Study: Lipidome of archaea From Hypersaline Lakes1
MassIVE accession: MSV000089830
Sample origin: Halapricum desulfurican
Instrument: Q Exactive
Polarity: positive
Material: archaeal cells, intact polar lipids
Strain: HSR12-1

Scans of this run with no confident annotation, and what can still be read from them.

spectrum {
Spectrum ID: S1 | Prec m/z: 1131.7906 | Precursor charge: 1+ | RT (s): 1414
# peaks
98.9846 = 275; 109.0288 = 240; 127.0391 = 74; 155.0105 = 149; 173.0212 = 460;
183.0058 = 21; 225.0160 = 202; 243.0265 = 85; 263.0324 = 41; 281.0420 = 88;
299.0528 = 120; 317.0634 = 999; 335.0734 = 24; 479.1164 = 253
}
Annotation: Low-mass fragments fit 127.0391 C6H7O3+, 109.0288 C6H5O2+.

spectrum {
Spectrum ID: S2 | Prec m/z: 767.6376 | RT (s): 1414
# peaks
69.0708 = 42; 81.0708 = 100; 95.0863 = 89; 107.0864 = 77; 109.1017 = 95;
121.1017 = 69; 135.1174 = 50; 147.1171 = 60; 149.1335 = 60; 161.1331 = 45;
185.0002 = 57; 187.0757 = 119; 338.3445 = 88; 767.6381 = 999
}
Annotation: Low-mass fragments fit 161.1331 C12H17+, 149.1335 C11H17+, 147.1171 C11H15+, 135.1174 C10H15+, 121.1017 C9H13+, 109.1017 C8H13+, 107.0864 C8H11+, 95.0863 C7H11+.

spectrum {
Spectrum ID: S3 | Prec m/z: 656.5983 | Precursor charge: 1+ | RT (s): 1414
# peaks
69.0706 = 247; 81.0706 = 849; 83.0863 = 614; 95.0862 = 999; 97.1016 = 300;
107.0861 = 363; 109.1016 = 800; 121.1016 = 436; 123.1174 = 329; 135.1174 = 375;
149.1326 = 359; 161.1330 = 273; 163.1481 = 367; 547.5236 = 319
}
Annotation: Ion C43H78NO3+, likely [M+NH4]+ of C43H74O3; structure open. Estimated probability 0.78.
Annotated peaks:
- 163.1481 C12H19+
- 161.1330 C12H17+
- 149.1326 C11H17+
- 135.1174 C10H15+
- 123.1174 C9H15+
- 121.1016 C9H13+
- 109.1016 C8H13+
- 107.0861 C8H11+
- 97.1016 C7H13+
- 95.0862 C7H11+
- 83.0863 C6H11+
- 81.0706 C6H9+
- 69.0706 C5H9+
